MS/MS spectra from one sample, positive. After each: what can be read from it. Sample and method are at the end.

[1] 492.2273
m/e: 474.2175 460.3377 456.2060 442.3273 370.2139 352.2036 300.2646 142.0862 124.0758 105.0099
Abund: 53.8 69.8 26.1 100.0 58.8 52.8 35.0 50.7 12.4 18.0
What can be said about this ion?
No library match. Formula: undetermined. Neutral losses: H2O to 474.2175, 2 H2O to 456.2060. Fragments with one fitting formula: 142.0862 C7H12NO2+, 124.0758 C7H10NO+. tR 9.4 min.

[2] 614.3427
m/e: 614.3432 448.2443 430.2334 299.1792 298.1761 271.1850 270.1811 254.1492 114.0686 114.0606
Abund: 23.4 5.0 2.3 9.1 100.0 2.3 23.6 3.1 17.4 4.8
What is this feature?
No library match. Candidate ion formulas, none certain: C33H48N3O8+, score 0.14. tR 9.3 min.

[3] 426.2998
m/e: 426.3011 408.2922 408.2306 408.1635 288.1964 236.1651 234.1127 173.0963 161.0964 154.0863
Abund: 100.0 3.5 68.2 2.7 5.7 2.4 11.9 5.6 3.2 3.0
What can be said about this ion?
Best ion formula, uncertain: C27H40NO3+. A better scan would help confirm this. tR 9.4 min.

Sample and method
Source given for the study: environmental samples
Mass spectrometer: Q Exactive
Preparation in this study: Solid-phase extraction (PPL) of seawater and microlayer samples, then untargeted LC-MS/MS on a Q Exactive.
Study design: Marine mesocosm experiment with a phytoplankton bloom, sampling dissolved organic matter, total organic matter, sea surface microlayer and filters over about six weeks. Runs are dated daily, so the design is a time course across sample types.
Material: total organic matter
Extract: solid-phase extraction (PPL)
Setting: seaspray mesocosm
Data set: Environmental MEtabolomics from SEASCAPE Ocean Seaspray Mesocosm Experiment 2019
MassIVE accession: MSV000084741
